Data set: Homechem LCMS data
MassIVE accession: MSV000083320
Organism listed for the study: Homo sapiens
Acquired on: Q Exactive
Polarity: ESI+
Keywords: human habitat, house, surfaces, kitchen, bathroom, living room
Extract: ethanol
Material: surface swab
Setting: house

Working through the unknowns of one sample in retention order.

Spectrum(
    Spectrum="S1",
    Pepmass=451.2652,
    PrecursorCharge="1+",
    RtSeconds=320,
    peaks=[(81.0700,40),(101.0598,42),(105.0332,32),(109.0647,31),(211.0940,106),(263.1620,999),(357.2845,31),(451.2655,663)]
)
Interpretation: Formula candidates: C23H40NaO7+ (81% of fragment height).

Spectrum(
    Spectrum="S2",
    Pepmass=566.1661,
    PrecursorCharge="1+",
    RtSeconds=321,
    peaks=[(79.0545,31),(95.0491,45,"C6H7O+"),(105.0336,829,"C7H5O+"),(123.0442,152,"C7H7O2+"),(149.0235,407,"C8H5O3+"),(179.0704,999,"C10H11O3+"),(205.0498,281,"C11H9O4+"),(223.0604,53,"C11H11O5+"),(401.1240,138,"C21H21O8+"),(531.1279,42,"C29H23O10+ (H2O + NH3 lost)")]
)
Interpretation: Best ion formula, uncertain: C29H28NO11+.

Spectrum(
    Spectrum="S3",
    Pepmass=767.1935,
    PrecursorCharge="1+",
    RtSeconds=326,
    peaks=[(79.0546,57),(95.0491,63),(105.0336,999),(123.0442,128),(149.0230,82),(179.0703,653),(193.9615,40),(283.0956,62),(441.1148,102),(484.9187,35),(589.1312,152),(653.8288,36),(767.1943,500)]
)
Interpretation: Fragments with one fitting formula: 123.0442 C7H7O2+, 95.0491 C6H7O+, 79.0546 C6H7+.

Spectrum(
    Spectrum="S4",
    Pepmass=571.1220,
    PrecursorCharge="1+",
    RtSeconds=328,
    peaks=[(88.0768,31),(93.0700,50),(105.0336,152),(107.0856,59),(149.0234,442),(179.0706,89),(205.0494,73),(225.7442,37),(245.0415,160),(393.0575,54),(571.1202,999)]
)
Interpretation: Formula candidates: C24H28O14P+ (88% of fragment height); C29H24NaO11+ (88% of fragment height); C26H28KO12+ (88% of fragment height). Fragments with one fitting formula: 107.0856 C8H11+, 93.0700 C7H9+.

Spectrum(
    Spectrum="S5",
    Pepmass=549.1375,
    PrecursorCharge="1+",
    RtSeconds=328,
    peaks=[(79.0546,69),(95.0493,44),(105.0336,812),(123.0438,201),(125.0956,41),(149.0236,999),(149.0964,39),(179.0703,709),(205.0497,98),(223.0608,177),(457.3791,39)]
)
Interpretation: Formula candidates: C22H30O14P+ (96% of fragment height); C27H26NaO11+ (96% of fragment height); C29H25O11+ (96% of fragment height). Fragments with one fitting formula: 123.0438 C7H7O2+, 79.0546 C6H7+.

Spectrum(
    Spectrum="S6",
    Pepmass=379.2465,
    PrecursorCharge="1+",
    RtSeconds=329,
    peaks=[(81.0703,56,"C6H9+"),(93.0699,74,"C7H9+"),(95.0855,102,"C7H11+"),(107.0856,124,"C8H11+"),(109.1012,78,"C8H13+"),(119.0853,49,"C9H11+"),(121.1015,62,"C9H13+"),(123.0802,57,"C8H11O+"),(125.0960,156,"C8H13O+"),(161.0953,50,"C11H13O+"),(163.1119,54,"C11H15O+"),(167.1072,50,"C10H15O2+"),(209.1168,115,"C12H17O3+"),(379.2466,999,"precursor")]
)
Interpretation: Ion formula C22H35O5+; adduct and structure open. A better scan would help confirm this.

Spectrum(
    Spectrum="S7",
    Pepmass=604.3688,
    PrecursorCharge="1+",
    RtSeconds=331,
    peaks=[(83.0857,158,"C6H11+"),(97.1013,542,"C7H13+"),(107.0856,108,"C8H11+"),(109.1014,357,"C8H13+"),(125.0962,740,"C8H13O+"),(135.0805,108,"C9H11O+"),(171.1018,112,"C9H15O3+"),(189.1122,594,"C9H17O4+"),(227.1282,999,"C12H19O4+"),(381.2285,109,"C21H33O6+"),(397.2236,275,"C21H33O7+"),(399.2388,434,"C21H35O7+"),(415.2320,147,"C21H35O8+"),(569.3345,173,"C30H49O10+ (H2O + NH3 lost)")]
)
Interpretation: Best ion formula, uncertain: C30H54NO11+.

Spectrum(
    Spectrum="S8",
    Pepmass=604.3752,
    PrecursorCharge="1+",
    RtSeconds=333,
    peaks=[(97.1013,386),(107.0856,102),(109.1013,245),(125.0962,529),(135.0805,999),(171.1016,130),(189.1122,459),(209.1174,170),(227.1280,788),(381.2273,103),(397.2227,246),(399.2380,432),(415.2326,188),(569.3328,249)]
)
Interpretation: Fragments with one fitting formula: 171.1016 C9H15O3+, 135.0805 C9H11O+, 125.0962 C8H13O+, 109.1013 C8H13+, 107.0856 C8H11+, 97.1013 C7H13+.

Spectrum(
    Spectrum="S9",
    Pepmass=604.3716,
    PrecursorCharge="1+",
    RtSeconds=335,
    peaks=[(83.0857,133,"C6H11+"),(97.1013,532,"C7H13+"),(107.0859,138,"C8H11+"),(109.1014,306,"C8H13+"),(125.0962,741,"C8H13O+"),(135.0805,368,"C9H11O+"),(171.1016,145,"C9H15O3+"),(173.1176,99,"C9H17O3+"),(189.1122,516,"C9H17O4+"),(227.1281,999,"C12H19O4+"),(397.2228,236,"C21H33O7+"),(399.2375,394,"C21H35O7+"),(415.2348,191),(569.3324,219,"C30H49O10+ (H2O + NH3 lost)")]
)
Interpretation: Best ion formula, uncertain: C30H54NO11+.

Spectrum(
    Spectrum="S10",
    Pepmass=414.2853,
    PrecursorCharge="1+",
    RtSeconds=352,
    peaks=[(91.0542,43,"C7H7+"),(107.0492,37),(109.0646,44,"C7H9O+"),(115.0755,74,"C6H11O2+"),(121.0648,339,"C8H9O+"),(147.0808,40,"C10H11O+"),(149.0961,999,"C10H13O+"),(189.1283,33),(207.1383,107,"C13H19O2+")]
)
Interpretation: Best ion formula, uncertain: C22H40NO6+. A better scan would help confirm this.
Possible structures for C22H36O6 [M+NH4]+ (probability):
- CC(C)(C)CC(C)(C)c1ccc(OCCOCCOCCOCC(=O)O)cc1 (in silico) (6%)
- 2-[2-[2-[2-(4-octylphenoxy)ethoxy]ethoxy]ethoxy]acetic acid, CCCCCCCCc1ccc(OCCOCCOCCOCC(=O)O)cc1 (5%)
- CCCCCC(C)(C)c1ccc(OCCOCCOCCOCC(=O)O)cc1 (3%)
- not listed (86%)

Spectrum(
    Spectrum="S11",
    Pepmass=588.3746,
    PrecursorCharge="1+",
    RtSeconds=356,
    peaks=[(83.0856,121,"C6H11+"),(97.1013,395,"C7H13+"),(107.0854,129,"C8H11+"),(109.1013,999,"C8H13+"),(125.0962,649,"C8H13O+"),(155.1071,177,"C9H15O2+"),(171.1013,114,"C9H15O3+"),(173.1171,198,"C9H17O3+"),(189.1121,477,"C9H17O4+"),(227.1279,848,"C12H19O4+"),(381.2279,249,"C21H33O6+"),(383.2427,370,"C21H35O6+"),(399.2379,625,"C21H35O7+"),(553.3371,332,"C30H49O9+ (H2O + NH3 lost)")]
)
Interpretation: Best ion formula, uncertain: C30H54NO10+.

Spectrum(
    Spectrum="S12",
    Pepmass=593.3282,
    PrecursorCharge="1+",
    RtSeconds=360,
    peaks=[(76.0170,22),(86.9424,23),(97.1016,23,"C7H13+"),(109.1012,74,"C8H13+"),(125.0960,45,"C8H13O+"),(173.1176,25,"C9H17O3+"),(195.0986,120,"C9H16NaO3+"),(211.0941,49,"C9H16NaO4+"),(227.1284,70,"C12H19O4+"),(399.2352,25,"C19H36NaO7+"),(405.2260,174),(421.2200,216,"C21H34NaO7+"),(593.3285,999,"precursor")]
)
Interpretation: Best ion formula, uncertain: C30H50NaO10+.

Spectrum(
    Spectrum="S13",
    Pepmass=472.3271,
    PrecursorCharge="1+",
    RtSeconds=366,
    peaks=[(91.0543,40),(93.0699,99,"C7H9+"),(109.0648,39),(115.0755,47,"C6H11O2+"),(121.0648,369,"C8H9O+"),(147.0802,63,"C10H11O+"),(149.0962,999,"C10H13O+"),(189.1273,38),(207.1379,114,"C13H19O2+"),(414.3067,33)]
)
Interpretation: Best ion formula, uncertain: C25H46NO7+. This spectrum alone may not be enough to confirm it.

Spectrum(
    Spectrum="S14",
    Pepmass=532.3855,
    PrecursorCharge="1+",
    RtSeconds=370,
    peaks=[(91.0543,46,"C7H7+"),(93.0700,41,"C7H9+"),(109.0652,42,"C7H9O+"),(121.0648,419,"C8H9O+"),(147.0806,46,"C10H11O+"),(149.0962,999,"C10H13O+"),(207.1382,126,"C13H19O2+")]
)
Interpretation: Tentatively CC(C)(C)CC(C)(C)c1ccc(OCCOCCOCCOCCOCCOCCOCCO)cc1 (C28H50O8, [M+NH4]+). A better scan would help confirm this.
Possible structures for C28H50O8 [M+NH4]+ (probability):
- CC(C)(C)CC(C)(C)c1ccc(OCCOCCOCCOCCOCCOCCOCCO)cc1 (57%)
- not listed (43%)

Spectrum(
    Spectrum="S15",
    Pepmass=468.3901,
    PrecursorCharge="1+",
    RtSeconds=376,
    peaks=[(85.1012,275,"C6H13+"),(89.0597,999),(90.9461,62),(133.0860,600),(147.9228,55),(177.1124,147),(212.1889,66),(212.9094,60),(238.0120,79),(283.1751,307,"C12H27O7+"),(325.7685,67),(451.3633,224,"C24H51O7+ (NH3 lost)")]
)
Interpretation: Ion C24H54NO7+, likely [M+NH4]+ of C24H50O7; structure open. Likely class: Organooxygen compounds.
Possible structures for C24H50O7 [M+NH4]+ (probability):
- Hexaethylene glycol monododecyl ether, CCCCCCCCCCCCOCCOCCOCCOCCOCCOCCO (38%)
- CCCCCCCCCCC(C)OCCOCCOCCOCCOCCOCCO (in silico) (5%)
- not listed (57%)

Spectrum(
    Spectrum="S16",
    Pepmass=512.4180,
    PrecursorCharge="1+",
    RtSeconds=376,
    peaks=[(84.9862,72),(85.1012,277,"C6H13+"),(89.0597,999,"C4H9O2+"),(93.0694,57,"C7H9+"),(107.0842,64),(109.1011,67,"C8H13+"),(133.0859,501,"C6H13O3+"),(177.1123,206,"C8H17O4+"),(256.2657,87),(259.9235,59),(348.0637,70),(421.9767,62),(495.3896,243,"C26H55O8+ (NH3 lost)")]
)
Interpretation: Tentatively Dodecylheptaglycol, CCCCCCCCCCCCOCCOCCOCCOCCOCCOCCOCCO or a related isomer (C26H54O8, [M+NH4]+). Likely class: Organooxygen compounds.
Possible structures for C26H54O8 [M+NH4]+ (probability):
- Dodecylheptaglycol, CCCCCCCCCCCCOCCOCCOCCOCCOCCOCCOCCO (67%)
- not listed (33%)

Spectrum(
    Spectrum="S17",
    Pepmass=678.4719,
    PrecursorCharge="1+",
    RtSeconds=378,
    peaks=[(87.0441,241,"C4H7O2+"),(89.0597,999),(97.1012,250,"C7H13+"),(121.0646,256,"C8H9O+"),(125.0961,420,"C8H13O+"),(133.0859,589),(184.0732,463,"C5H15NO4P+"),(189.1125,386,"C9H17O4+"),(227.1277,483,"C12H19O4+"),(247.2052,360,"C17H27O+"),(291.2313,466,"C19H31O2+"),(381.2275,236),(427.2710,326),(569.3310,289)]
)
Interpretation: Tentatively the lipid PC 27:1;O (C35H68NO9P, [M+H]+). This spectrum alone may not be enough to confirm it.

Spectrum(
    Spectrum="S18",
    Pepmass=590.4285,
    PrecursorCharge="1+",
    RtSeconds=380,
    peaks=[(85.1013,249,"C6H13+"),(87.0442,118,"C4H7O2+"),(89.0598,999),(93.0700,70,"C7H9+"),(121.0647,344,"C8H9O+"),(133.0859,570),(147.0804,133,"C10H11O+"),(149.0960,93,"C10H13O+"),(165.0907,144,"C10H13O2+"),(177.1121,113),(247.2056,298,"C17H27O+"),(291.2322,396,"C19H31O2+"),(447.2587,82,"C22H39O9+"),(573.4006,143,"C31H57O9+ (NH3 lost)")]
)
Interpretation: Tentatively CCCCCCCCCc1ccc(OCCOCCOCCOCCOCCOCCOCCOCCO)cc1 or a related isomer (C31H56O9, [M+NH4]+). Likely class: Phenol ethers.
Possible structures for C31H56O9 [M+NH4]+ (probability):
- CCCCCCCCCc1ccc(OCCOCCOCCOCCOCCOCCOCCOCCO)cc1 (30%)
- CCCCCCC(C)(C)c1ccc(OCCOCCOCCOCCOCCOCCOCCOCCO)cc1 (20%)
- not listed (50%)

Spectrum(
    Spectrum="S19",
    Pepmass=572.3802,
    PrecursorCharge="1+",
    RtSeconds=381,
    peaks=[(81.0700,81,"C6H9+"),(83.0856,46,"C6H11+"),(91.0542,62,"C7H7+"),(93.0699,74,"C7H9+"),(95.0490,30),(95.0855,66,"C7H11+"),(109.1013,999,"C8H13+"),(111.0806,57,"C7H11O+"),(119.0855,83,"C9H11+"),(125.0959,44,"C8H13O+"),(137.0961,72,"C9H13O+"),(155.1067,140,"C9H15O2+"),(173.1177,326,"C9H17O3+"),(383.2430,910,"C21H35O6+")]
)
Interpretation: Best ion formula, uncertain: C30H54NO9+.

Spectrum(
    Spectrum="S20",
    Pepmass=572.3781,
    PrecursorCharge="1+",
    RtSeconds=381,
    peaks=[(81.0701,94,"C6H9+"),(83.0857,41,"C6H11+"),(91.0543,42,"C7H7+"),(93.0700,81,"C7H9+"),(95.0856,71,"C7H11+"),(109.1013,952,"C8H13+"),(111.0802,44,"C7H11O+"),(119.0854,85,"C9H11+"),(133.1021,34),(137.0960,39),(155.1069,89,"C9H15O2+"),(173.1170,223,"C9H17O3+"),(383.2431,999,"C21H35O6+")]
)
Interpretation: Best ion formula, uncertain: C30H54NO9+.

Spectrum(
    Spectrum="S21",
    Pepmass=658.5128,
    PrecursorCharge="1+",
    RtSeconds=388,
    peaks=[(83.0859,34),(85.1013,290,"C6H13+"),(87.0442,89,"C4H7O2+"),(89.0598,999,"C4H9O2+"),(97.1013,53,"C7H13+"),(113.1323,34),(117.0910,79,"C6H13O2+"),(133.0859,631,"C6H13O3+"),(177.1122,180,"C8H17O4+"),(221.1380,40),(271.2630,51,"C17H35O2+"),(315.2890,36),(641.4828,135,"C33H69O11+ (NH3 lost)"),(658.5096,91,"precursor")]
)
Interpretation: Tentatively C13-Alcohol-10-ethoxylate, CCCCCCCCCCCCCOCCOCCOCCOCCOCCOCCOCCOCCOCCOCCO or a related isomer (C33H68O11, [M+NH4]+). Likely class: Organooxygen compounds.
Possible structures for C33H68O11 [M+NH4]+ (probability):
- C13-Alcohol-10-ethoxylate, CCCCCCCCCCCCCOCCOCCOCCOCCOCCOCCOCCOCCOCCOCCO (41%)
- CC(C)CCCCCCCCCCOCCOCCOCCOCCOCCOCCOCCOCCOCCOCCO (5%)
- not listed (54%)

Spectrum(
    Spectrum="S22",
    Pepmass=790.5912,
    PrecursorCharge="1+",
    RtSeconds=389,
    peaks=[(85.1013,226,"C6H13+"),(87.0441,177,"C4H7O2+"),(89.0598,999,"C4H9O2+"),(97.1012,50,"C7H13+"),(133.0857,393,"C6H13O3+"),(156.9454,44),(177.1123,94,"C8H17O4+"),(251.7622,48),(311.2911,47),(357.1856,54)]
)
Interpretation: Ion C39H84NO14+, likely [M+NH4]+ of C39H80O14; structure open.
Possible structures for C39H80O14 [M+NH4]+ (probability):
- CCCCCCCCCCCCCOCCOCCOCCOCCOCCOCCOCCOCCOCCOCCOCCOCCOCCO (45%)
- CC(C)CCCCCCCCCCOCCOCCOCCOCCOCCOCCOCCOCCOCCOCCOCCOCCOCCO (5%)
- not listed (50%)

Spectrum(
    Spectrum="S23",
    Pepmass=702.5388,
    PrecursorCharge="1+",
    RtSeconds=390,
    peaks=[(83.0856,43,"C6H11+"),(85.1013,210,"C6H13+"),(87.0442,148,"C4H7O2+"),(89.0598,999,"C4H9O2+"),(97.1010,34),(113.1322,37),(117.0909,60,"C6H13O2+"),(133.0859,468,"C6H13O3+"),(177.1122,142,"C8H17O4+"),(685.5135,40)]
)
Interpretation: Ion C35H76NO12+, likely [M+NH4]+ of C35H72O12; structure open. Likely class: Organooxygen compounds.
Possible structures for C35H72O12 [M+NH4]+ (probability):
- CCCCCCCCCCCCCOCCOCCOCCOCCOCCOCCOCCOCCOCCOCCOCCO (47%)
- CC(C)CCCCCCCCCCOCCOCCOCCOCCOCCOCCOCCOCCOCCOCCOCCO (4%)
- not listed (49%)

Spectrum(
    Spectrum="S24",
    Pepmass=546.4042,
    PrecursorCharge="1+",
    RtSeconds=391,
    peaks=[(85.1013,168,"C6H13+"),(89.0598,999),(95.0854,202,"C7H11+"),(121.0648,517,"C8H9O+"),(133.0857,462),(147.0800,193,"C10H11O+"),(149.0961,144,"C10H13O+"),(165.0909,284,"C10H13O2+"),(177.1121,118),(227.1281,219,"C12H19O4+"),(247.2058,245,"C17H27O+"),(291.2307,275,"C17H29N3O+•"),(341.2325,119,"C20H29N4O+"),(529.3747,112,"C30H49N4O4+ (NH3 lost)")]
)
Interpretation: Best ion formula, uncertain: C30H52N5O4+. This spectrum alone may not be enough to confirm it.
Possible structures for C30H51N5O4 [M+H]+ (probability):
- CNC(C(=O)NC(C(=O)N(C)C(C(=O)NC(C(=O)NCCc1ccccc1)C(C)C)C(C)C)C(C)C)C(C)C (24%)
- Rhabdopeptide K, CNC(C(=O)NC(C(=O)NC(C(=O)N(C)C(C(=O)NCCc1ccccc1)C(C)C)C(C)C)C(C)C)C(C)C (4%)
- not listed (72%)

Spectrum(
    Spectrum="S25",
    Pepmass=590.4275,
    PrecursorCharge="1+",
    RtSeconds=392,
    peaks=[(89.0598,49),(107.0493,33),(107.0849,30),(109.1016,31),(121.0648,350,"C8H9O+"),(147.0806,49,"C10H11O+"),(149.0232,62,"C8H5O3+"),(149.0962,999,"C10H13O+"),(189.1268,57,"C13H17O+"),(207.1378,131,"C13H19O2+"),(223.0607,39),(333.2424,56)]
)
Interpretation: Best ion formula, uncertain: C31H60NO9+.
Possible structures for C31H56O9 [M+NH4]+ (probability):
- CCCCCCCCCc1ccc(OCCOCCOCCOCCOCCOCCOCCOCCO)cc1 (27%)
- CCCCCCCCCc1ccccc1OCCOCCOCCOCCOCCOCCOCCOCCO (5%)
- CCCCCCC(C)(C)c1ccc(OCCOCCOCCOCCOCCOCCOCCOCCO)cc1 (4%)
- not listed (64%)

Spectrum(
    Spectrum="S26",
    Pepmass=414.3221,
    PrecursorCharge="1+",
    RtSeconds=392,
    peaks=[(85.1012,105,"C6H13+"),(89.0597,504),(93.0701,172,"C7H9+"),(115.0752,92,"C6H11O2+"),(121.0649,999,"C8H9O+"),(133.0860,185),(147.0805,81,"C10H11O+"),(149.0964,128,"C10H13O+"),(165.0911,439,"C10H13O2+"),(209.1162,122),(218.0883,55),(271.1544,677,"C14H23O5+"),(291.2294,65),(397.2936,156,"C23H41O5+ (NH3 lost)")]
)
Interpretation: Ion C23H44NO5+, likely [M+NH4]+ of C23H40O5; structure open.
Possible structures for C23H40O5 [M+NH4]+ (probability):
- CCCCCCC(C)(C)c1ccc(OCCOCCOCCOCCO)cc1 (30%)
- not listed (70%)

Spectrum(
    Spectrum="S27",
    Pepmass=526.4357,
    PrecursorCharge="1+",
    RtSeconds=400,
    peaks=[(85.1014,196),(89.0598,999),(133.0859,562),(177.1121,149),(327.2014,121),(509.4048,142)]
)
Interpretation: Fragments with one fitting formula: 133.0859 C6H13O3+, 89.0598 C4H9O2+, 85.1014 C6H13+. Commonly read as 133.0859 (polyethylene glycol unit), 89.0598 (polyethylene glycol unit), though other structures fit.

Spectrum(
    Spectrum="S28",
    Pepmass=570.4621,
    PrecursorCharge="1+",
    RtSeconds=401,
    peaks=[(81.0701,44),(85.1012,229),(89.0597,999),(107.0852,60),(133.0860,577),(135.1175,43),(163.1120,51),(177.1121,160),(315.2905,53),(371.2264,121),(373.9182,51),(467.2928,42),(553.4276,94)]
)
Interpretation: Fragments with one fitting formula: 163.1120 C11H15O+, 133.0860 C6H13O3+, 107.0852 C8H11+, 89.0597 C4H9O2+, 85.1012 C6H13+. Commonly read as 133.0860 (polyethylene glycol unit), 89.0597 (polyethylene glycol unit), though other structures fit.

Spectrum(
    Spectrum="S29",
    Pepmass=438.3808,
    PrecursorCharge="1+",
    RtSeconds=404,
    peaks=[(85.1012,220,"C6H13+"),(89.0598,999),(99.1170,51,"C7H15+"),(111.1175,42,"C8H15+"),(133.0859,394),(157.9136,38),(177.1118,80),(239.1484,205,"C10H23O6+"),(421.3534,196,"C23H49O6+ (NH3 lost)")]
)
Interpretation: Ion C23H52NO6+, likely [M+NH4]+ of C23H48O6; structure open. A better scan would help confirm this.
Possible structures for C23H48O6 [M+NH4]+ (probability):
- 2-[2-[2-[2-(2-tridecoxyethoxy)ethoxy]ethoxy]ethoxy]ethanol, CCCCCCCCCCCCCOCCOCCOCCOCCOCCO (21%)
- not listed (79%)
